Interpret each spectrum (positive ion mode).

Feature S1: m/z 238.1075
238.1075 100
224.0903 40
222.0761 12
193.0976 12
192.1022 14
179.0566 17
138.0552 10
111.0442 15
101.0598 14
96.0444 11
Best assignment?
Mass differences fit CH2O2 to 192.1022. C12H16NO4+; most likely C12H15NO4 as [M+H]+. No structure assigned. Confidence 0.81. Elutes at 0.4 min.

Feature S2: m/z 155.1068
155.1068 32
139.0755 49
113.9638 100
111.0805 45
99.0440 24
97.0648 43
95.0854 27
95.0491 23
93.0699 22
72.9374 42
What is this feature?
Mass differences fit C4H8 to 99.0440, C2H4O2 to 95.0854. C9H15O2+; most likely C9H14O2 as [M+H]+. No structure assigned. Confidence 0.94. Elutes at 1.0 min.
Ranked candidates for C9H14O2 [M+H]+: 4-methyloct-3-ene-2,7-dione, CC(=O)C=C(C)CCC(C)=O 0.06; 3-methyloct-3-ene-2,7-dione, CC(=O)CCC=C(C)C(C)=O 0.06; none of these 0.88

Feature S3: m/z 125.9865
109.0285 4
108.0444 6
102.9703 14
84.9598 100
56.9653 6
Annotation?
Reads as calcium adduct ion (CaC3H4NO2+). Confidence 0.65. Elutes at 1.4 min.

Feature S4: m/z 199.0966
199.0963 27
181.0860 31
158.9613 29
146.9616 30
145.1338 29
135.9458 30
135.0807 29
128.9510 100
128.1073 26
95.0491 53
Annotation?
Mass differences fit H2O to 181.0860, CH2O2 + H2O to 135.0807. Fragments with one fitting formula: 135.0807 C9H11O+, 95.0491 C6H7O+. Elutes at 1.4 min.

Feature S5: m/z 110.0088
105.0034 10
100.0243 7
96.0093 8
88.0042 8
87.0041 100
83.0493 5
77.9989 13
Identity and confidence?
Reads as magnesium adduct ion (MgC3H4NO2+). Confidence 0.94. Elutes at 1.4 min.

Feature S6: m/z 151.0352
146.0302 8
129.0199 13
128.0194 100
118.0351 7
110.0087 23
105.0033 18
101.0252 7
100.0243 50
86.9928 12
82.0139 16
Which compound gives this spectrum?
Reads as magnesium adduct ion (MgC5H7N2O2+). Confidence 0.79. Elutes at 1.4 min.

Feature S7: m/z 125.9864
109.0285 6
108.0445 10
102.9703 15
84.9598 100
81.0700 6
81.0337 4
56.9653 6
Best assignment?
Reads as calcium adduct ion (CaC3H4NO2+). Confidence 0.65. Elutes at 0.8 min.

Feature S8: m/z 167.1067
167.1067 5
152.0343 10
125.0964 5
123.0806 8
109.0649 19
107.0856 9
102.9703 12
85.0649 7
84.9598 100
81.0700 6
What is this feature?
C10H15O2+; most likely C10H14O2 as [M+H]+. No structure assigned. Much of the strong signal is not assigned to this ion. Elutes at 1.3 min.

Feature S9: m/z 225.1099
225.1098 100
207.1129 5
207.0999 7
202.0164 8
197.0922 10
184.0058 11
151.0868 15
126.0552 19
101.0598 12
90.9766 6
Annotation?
Mass differences fit H2O to 207.0999. Fragments with one fitting formula: 151.0868 C8H11N2O+, 101.0598 C5H9O2+. Formula candidates: C8H13N6O2+, score 0.18. Elutes at 1.3 min.

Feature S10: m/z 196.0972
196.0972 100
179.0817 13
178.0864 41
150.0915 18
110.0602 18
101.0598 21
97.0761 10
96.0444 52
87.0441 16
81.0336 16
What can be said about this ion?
Mass differences fit H2O to 178.0864, CH2O2 to 150.0915. C10H14NO3+; most likely C10H13NO3 as [M+H]+. No structure assigned. Confidence 0.73. Elutes at 0.5 min.

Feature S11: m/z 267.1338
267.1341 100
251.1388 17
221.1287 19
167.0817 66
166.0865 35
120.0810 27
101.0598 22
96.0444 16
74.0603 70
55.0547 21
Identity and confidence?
Mass differences fit CH2O2 to 221.1287. Tentatively H-Thr-Phe-OH, CC(O)C(N)C(=O)NC(Cc1ccccc1)C(=O)O or a related isomer (C13H18N2O4, [M+H]+). Class: Carboxylic acids and derivatives. Confidence 0.62. Elutes at 1.0 min.
Ranked candidates for C13H18N2O4 [M+H]+: H-Thr-Phe-OH, CC(O)C(N)C(=O)NC(Cc1ccccc1)C(=O)O 0.62; none of these 0.38

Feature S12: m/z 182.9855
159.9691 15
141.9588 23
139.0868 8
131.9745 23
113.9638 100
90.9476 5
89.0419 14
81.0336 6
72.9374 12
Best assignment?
Reads as inorganic or metal-containing ion. Confidence 0.80. Elutes at 0.6 min.

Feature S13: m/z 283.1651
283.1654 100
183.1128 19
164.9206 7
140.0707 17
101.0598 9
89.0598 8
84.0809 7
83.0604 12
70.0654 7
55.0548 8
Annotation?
C14H23N2O4+; most likely C14H22N2O4 as [M+H]+. No structure assigned. This scan alone may not settle the call. Confidence 0.79. Elutes at 1.2 min.

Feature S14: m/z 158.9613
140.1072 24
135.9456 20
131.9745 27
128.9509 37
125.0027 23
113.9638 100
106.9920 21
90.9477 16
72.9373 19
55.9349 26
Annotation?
Reads as inorganic or metal-containing ion. Confidence 0.80. Elutes at 1.0 min.

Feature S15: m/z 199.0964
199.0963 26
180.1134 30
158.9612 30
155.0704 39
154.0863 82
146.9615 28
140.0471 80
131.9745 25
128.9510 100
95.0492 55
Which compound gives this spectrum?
C10H15O4+; most likely C10H14O4 as [M+H]+. No structure assigned. Elutes at 1.0 min.

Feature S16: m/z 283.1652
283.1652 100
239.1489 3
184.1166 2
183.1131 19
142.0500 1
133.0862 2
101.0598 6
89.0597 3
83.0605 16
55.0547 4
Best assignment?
Best ion formula, uncertain: C14H23N2O4+. Another ion of the same compound would help confirm this. Confidence 0.80. Elutes at 1.0 min.

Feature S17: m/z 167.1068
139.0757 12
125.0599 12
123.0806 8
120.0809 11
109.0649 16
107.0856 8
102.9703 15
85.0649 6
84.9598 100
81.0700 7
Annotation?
Mass differences fit C2H4 to 139.0757, C3H6 to 125.0599. Fragments with one fitting formula: 139.0757 C8H11O2+, 125.0599 C7H9O2+, 123.0806 C8H11O+, 120.0809 C8H10N+, 109.0649 C7H9O+. Elutes at 1.0 min.

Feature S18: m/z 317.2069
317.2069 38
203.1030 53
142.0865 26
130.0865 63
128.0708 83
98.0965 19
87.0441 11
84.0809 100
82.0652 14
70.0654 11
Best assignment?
C15H29N2O5+; most likely C15H28N2O5 as [M+H]+. No structure assigned. Class: Carboxylic acids and derivatives. Confidence 0.86. Elutes at 1.3 min.

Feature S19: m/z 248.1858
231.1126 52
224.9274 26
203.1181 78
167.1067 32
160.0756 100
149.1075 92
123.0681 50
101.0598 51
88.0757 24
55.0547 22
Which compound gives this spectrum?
Best ion formula, uncertain: C12H26NO4+. This scan alone may not settle the call. Elutes at 0.9 min.

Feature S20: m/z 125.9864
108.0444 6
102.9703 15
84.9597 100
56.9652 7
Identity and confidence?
Reads as calcium adduct ion (CaC3H4NO2+). Confidence 0.65. Elutes at 1.2 min.

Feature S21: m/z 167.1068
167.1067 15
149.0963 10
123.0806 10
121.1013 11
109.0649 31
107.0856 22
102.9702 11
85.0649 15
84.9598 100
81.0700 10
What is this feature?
Mass differences fit H2O to 149.0963, CH2O2 to 121.1013, C2H4O2 to 107.0856. C10H15O2+; most likely C10H14O2 as [M+H]+. No structure assigned. Elutes at 1.5 min.

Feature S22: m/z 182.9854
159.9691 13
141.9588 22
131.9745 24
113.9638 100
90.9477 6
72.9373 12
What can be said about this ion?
Reads as inorganic or metal-containing ion. Confidence 0.80. Elutes at 1.1 min.

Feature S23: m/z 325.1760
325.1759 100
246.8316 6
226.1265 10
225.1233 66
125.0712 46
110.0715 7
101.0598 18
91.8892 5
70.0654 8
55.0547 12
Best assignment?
C16H25N2O5+; most likely C16H24N2O5 as [M+H]+. No structure assigned. This scan alone may not settle the call. Confidence 0.73. Elutes at 1.4 min.

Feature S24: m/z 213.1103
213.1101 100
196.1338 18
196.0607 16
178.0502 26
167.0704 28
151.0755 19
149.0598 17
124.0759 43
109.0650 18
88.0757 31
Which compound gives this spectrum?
Fragments with one fitting formula: 88.0757 C4H10NO+. Elutes at 1.1 min.

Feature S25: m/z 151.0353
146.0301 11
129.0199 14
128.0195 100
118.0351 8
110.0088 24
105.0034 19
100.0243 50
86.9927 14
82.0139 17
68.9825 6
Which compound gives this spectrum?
Reads as magnesium adduct ion (MgC5H7N2O2+). Confidence 0.79. Elutes at 0.1 min.

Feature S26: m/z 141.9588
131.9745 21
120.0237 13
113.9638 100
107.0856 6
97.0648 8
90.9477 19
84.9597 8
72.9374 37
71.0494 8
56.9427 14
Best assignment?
Reads as inorganic or metal-containing ion. Confidence 0.80. Elutes at 1.3 min.

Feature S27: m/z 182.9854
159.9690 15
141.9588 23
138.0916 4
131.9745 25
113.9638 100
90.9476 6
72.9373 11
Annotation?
Reads as inorganic or metal-containing ion. Confidence 0.80. Elutes at 1.3 min.

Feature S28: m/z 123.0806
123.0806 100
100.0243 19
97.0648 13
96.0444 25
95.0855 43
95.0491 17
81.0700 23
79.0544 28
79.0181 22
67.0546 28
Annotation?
Mass differences fit CO to 95.0855, C2H4 to 95.0491, C2H2O to 81.0700. C8H11O+; most likely C8H10O as [M+H]+. No structure assigned. Confidence 0.81. Elutes at 1.1 min.
Ranked candidates for C8H10O [M+H]+: 1-Phenylethanol, CC(O)c1ccccc1 0.12; 2-Phenylethanol, OCCc1ccccc1 0.05; 2-Methylbenzyl alcohol, Cc1ccccc1CO 0.05; none of these 0.78

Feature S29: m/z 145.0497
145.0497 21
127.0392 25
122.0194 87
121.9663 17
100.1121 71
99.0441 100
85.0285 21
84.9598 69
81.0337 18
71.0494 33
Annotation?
Mass differences fit H2O to 127.0392, CH2O2 to 99.0441, C2H4O2 to 85.0285, C2H2O3 to 71.0494. Ion formula C6H9O4+; adduct and structure open. Much of the strong signal is not assigned to this ion. Elutes at 1.5 min.

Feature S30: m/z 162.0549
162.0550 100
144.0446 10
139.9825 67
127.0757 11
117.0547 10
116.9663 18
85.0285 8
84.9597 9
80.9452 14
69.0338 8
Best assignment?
Mass differences fit H2O to 144.0446. Best ion formula, uncertain: C9H8NO2+. Much of the strong signal is not assigned to this ion. Elutes at 0.7 min.

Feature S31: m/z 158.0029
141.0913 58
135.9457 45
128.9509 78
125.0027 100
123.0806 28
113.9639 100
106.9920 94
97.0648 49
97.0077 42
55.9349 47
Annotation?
Reads as iron adduct ion (FeC5H10O2+). Confidence 0.97. Elutes at 1.5 min.

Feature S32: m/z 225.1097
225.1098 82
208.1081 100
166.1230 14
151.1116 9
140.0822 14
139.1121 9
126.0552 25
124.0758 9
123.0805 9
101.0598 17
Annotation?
Best ion formula, uncertain: C10H18NaO4+. Confidence 0.56. Elutes at 1.1 min.

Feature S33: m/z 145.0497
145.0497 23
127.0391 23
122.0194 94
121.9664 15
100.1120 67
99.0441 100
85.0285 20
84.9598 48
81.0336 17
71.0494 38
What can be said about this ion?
Mass differences fit H2O to 127.0391, CH2O2 to 99.0441, C2H4O2 to 85.0285, C2H2O3 to 71.0494. Ion formula C6H9O4+; adduct and structure open. Much of the strong signal is not assigned to this ion. Elutes at 1.1 min.

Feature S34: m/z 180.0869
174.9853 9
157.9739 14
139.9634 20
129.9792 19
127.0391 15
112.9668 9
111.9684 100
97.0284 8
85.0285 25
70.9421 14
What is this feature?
Best ion formula, uncertain: C6H14NO5+. Much of the strong signal is not assigned to this ion. Elutes at 0.1 min.

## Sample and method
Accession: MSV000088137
